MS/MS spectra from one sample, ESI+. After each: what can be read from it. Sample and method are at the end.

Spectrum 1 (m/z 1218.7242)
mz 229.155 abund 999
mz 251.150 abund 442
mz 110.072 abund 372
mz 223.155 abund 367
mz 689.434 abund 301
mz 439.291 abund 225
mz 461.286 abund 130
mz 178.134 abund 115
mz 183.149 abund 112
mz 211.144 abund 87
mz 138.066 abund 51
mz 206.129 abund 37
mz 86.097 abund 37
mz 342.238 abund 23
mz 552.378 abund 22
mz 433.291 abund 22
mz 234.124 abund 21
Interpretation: Fragments with one fitting formula: 138.066 C6H8N3O+, 110.072 C5H8N3+. Possible markers: 110.072 (histidine immonium). No formula scored well. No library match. It comes off at 2.6 min.

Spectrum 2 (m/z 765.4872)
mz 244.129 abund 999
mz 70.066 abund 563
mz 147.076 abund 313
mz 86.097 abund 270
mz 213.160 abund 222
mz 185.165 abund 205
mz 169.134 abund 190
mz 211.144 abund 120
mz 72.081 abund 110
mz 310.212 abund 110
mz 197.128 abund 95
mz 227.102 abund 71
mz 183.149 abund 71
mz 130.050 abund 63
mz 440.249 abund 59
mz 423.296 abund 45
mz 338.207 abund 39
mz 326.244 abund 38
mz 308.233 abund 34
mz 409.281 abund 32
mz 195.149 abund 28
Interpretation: Ion C37H65N8O9+, likely [M+H]+ of C37H64N8O9; structure open. It comes off at 2.6 min.

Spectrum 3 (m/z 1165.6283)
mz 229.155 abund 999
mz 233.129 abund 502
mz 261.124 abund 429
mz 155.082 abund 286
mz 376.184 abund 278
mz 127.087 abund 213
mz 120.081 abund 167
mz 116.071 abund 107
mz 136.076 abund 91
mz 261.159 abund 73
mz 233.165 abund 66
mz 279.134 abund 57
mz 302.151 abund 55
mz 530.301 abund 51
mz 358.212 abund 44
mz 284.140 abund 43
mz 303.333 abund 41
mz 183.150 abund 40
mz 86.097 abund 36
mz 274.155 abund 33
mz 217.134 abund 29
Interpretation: Fragments with one fitting formula: 155.082 C7H11N2O2+, 127.087 C6H11N2O+, 120.081 C8H10N+. Possible markers: 120.081 (phenylalanine immonium). No formula scored well. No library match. It comes off at 2.6 min.

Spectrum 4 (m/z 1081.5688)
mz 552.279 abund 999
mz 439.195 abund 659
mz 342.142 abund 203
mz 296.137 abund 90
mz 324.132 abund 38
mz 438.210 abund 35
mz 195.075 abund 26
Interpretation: Best ion formula, uncertain: C54H78N10NaO12+. Some main peaks are unassigned, so the spectrum may be mixed. It comes off at 2.6 min.

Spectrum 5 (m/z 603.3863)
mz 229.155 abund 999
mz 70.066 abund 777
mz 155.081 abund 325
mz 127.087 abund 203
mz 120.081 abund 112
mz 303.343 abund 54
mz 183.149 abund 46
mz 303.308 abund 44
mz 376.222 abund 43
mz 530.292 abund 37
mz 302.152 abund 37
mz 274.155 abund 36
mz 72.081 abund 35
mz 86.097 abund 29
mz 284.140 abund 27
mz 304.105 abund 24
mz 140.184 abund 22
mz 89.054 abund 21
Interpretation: Fragments with one fitting formula: 155.081 C7H11N2O2+, 127.087 C6H11N2O+, 70.066 C4H8N+. Possible markers: 70.066 (proline immonium). No formula scored well. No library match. It comes off at 2.6 min.

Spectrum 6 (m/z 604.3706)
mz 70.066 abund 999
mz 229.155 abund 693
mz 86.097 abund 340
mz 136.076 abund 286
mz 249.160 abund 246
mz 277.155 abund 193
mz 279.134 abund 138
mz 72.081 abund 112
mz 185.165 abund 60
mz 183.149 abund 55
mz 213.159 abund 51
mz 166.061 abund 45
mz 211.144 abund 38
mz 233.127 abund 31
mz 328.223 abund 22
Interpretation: Peaks explained: 229.155 C11H21N2O3+, 70.066 C4H8N+. [M+H]+ of C31H49N5O7; a weak lead is CCC(C)C(NC(=O)C(N)Cc1ccc(O)cc1)C(=O)NC(C(=O)N1CCCC1C(=O)NC(CC(C)C)C(=O)O)C(C)C or something close to it. Likely class: Polypeptides. It comes off at 2.7 min.
Structure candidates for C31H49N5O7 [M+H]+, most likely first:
- 0.10 CCC(C)C(NC(=O)C(N)Cc1ccc(O)cc1)C(=O)NC(C(=O)N1CCCC1C(=O)NC(CC(C)C)C(=O)O)C(C)C
- 0.90 none of these

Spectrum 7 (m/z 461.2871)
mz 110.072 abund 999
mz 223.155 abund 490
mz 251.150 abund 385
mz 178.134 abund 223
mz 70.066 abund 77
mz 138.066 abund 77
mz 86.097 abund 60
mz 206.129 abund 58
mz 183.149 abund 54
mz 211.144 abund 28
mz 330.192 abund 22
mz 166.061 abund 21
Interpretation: Fragments with one fitting formula: 138.066 C6H8N3O+, 110.072 C5H8N3+, 70.066 C4H8N+. Possible markers: 110.072 (histidine immonium). Candidate ion formulas, none certain: C23H37N6O4+, score 0.21. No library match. It comes off at 2.6 min.

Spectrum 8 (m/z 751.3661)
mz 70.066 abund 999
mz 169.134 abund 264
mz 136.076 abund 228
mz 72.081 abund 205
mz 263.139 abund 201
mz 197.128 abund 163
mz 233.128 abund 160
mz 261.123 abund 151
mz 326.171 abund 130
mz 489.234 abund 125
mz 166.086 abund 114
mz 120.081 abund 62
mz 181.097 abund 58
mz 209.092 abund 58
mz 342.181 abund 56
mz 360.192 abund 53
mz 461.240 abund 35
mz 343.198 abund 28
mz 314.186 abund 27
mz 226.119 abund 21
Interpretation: Fragments: 169.134 C9H17N2O+, 136.076 C8H10NO+, 72.081 C4H10N+, 70.066 C4H8N+. [M+H]+ of C38H50N6O10; a weak lead is CC(C)C(NC(=O)C1CCCN1C(=O)C(N)Cc1ccc(O)cc1)C(=O)NC(CCC(=O)O)C(=O)N1CCCC1C(=O)NC(Cc1ccccc1)C(=O)O or something close to it. Likely class: Carboxylic acids and derivatives. It comes off at 2.5 min.
Structure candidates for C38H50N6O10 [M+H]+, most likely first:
- 0.63 CC(C)C(NC(=O)C1CCCN1C(=O)C(N)Cc1ccc(O)cc1)C(=O)NC(CCC(=O)O)C(=O)N1CCCC1C(=O)NC(Cc1ccccc1)C(=O)O
- 0.37 none of these

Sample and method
Organisms in the study include: Botrytis cinerea, Bacillus subtilis
Acquired on: Q Exactive HF
Study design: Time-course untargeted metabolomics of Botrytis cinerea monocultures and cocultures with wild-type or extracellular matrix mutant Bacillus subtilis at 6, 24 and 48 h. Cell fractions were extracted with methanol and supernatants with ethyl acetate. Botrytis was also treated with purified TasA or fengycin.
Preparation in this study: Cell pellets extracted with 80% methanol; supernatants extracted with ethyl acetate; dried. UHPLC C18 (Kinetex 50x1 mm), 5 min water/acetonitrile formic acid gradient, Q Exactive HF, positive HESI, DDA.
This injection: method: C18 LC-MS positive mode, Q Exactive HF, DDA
Study: Botrytis-Bacillus - Interaction
MassIVE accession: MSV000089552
